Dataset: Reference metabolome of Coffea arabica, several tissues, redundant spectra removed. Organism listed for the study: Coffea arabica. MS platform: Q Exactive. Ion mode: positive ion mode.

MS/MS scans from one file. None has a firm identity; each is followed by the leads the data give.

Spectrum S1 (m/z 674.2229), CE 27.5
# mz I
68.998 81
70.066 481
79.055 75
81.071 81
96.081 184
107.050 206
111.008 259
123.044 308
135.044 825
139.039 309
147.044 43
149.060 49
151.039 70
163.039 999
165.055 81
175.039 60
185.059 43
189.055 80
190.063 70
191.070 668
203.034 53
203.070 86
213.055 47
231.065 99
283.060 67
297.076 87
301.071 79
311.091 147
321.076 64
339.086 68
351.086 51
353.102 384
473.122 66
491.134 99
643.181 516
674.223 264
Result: Precursor loses CH5N to 643.181. Formula candidates: C36H36NO12+ 0.56. Assuming C36H36NO12+: peaks explained: 643.181 C35H31O12+, 491.134 C27H23O9+, 353.102 C20H17O6+, 351.086 C20H15O6+, 339.086 C19H15O6+, 321.076 C19H13O5+, 311.091 C18H15O5+, 301.071 C16H13O6+, 297.076 C17H13O5+, 283.060 C16H11O5+, 231.065 C13H11O4+, 213.055 C13H9O3+, 203.070 C12H11O3+, 203.034 C11H7O4+, 191.070 C11H11O3+, 189.055 C11H9O3+, 185.059 C12H9O2+, 175.039 C10H7O3+, 165.055 C9H9O3+, 163.039 C9H7O3+, 151.039 C8H7O3+, 149.060 C9H9O2+, 147.044 C9H7O2+, 139.039 C7H7O3+, 135.044 C8H7O2+, 123.044 C7H7O2+, 111.008 C5H3O3+, 107.050 C7H7O+, 96.081 C6H10N+, 81.071 C6H9+, 79.055 C6H7+, 70.066 C4H8N+, 68.998 C3HO2+. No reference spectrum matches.

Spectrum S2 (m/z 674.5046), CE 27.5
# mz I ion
55.055 30
57.071 619 C4H9+
59.050 157 C3H7O+
67.055 40 C5H7+
69.071 38
71.086 574 C5H11+
73.065 35
79.055 29
81.070 33
83.086 31
85.102 533 C6H13+
87.045 168 C4H7O2+
89.060 999 C4H9O2+
91.055 33
95.086 22
99.117 48 C7H15+
103.076 73 C5H11O2+
105.070 22
117.091 42 C6H13O2+
130.086 33
131.071 57 C6H11O3+
133.086 773 C6H13O3+
141.164 52 C10H21+
175.096 59 C8H15O4+
177.112 312 C8H17O4+
184.074 44
199.206 77 C13H27O+
219.123 31
221.139 89 C10H21O5+
243.232 58 C15H31O2+
283.175 21
371.227 23
459.280 140 C20H43O11+
499.309 22
657.474 28
674.514 60 C33H72NO12+ (precursor)
Result: Tentatively CCCCCCCCCCCOCCOCCOCCOCCOCCOCCOCCOCCOCCOCCOCCO or a related isomer (C33H68O12, [M+NH4]+). Likely class: Organooxygen compounds.
Candidates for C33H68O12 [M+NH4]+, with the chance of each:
  CCCCCCCCCCCOCCOCCOCCOCCOCCOCCOCCOCCOCCOCCOCCO, p=0.63
  other, p=0.37

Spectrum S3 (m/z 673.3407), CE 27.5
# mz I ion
55.055 15 C4H7+
57.034 20 C3H5O+
61.029 40 C2H5O2+
67.055 72 C5H7+
69.034 28 C4H5O+
73.029 28 C3H5O2+
79.055 25 C6H7+
81.034 38 C5H5O+
81.071 33 C6H9+
83.087 17 C6H11+
85.029 36 C4H5O2+
91.040 28 C3H7O3+
91.055 26 C7H7+
93.071 23 C7H9+
95.050 16 C6H7O+
97.029 41 C5H5O2+
97.065 21 C6H9O+
101.024 13 C4H5O3+
107.086 15 C8H11+
109.102 64 C8H13+
119.086 23 C9H11+
121.102 14 C9H13+
123.044 22 C7H7O2+
127.039 17 C6H7O3+
151.039 13 C8H7O3+
173.118 17 C9H17O3+
193.122 14 C12H17O2+
229.144 18 C12H21O4+
243.084 21 C9H16NaO6+
245.045 15 C13H9O5+
283.153 37 C13H24NaO5+
287.055 54 C15H11O6+
413.179 113 C18H30NaO9+
425.085 19
501.231 115 C22H38NaO11+
673.341 999 C31H54NaO14+ (precursor)
Result: Ion C31H54NaO14+, likely [M+Na]+ of C31H54O14; structure open.
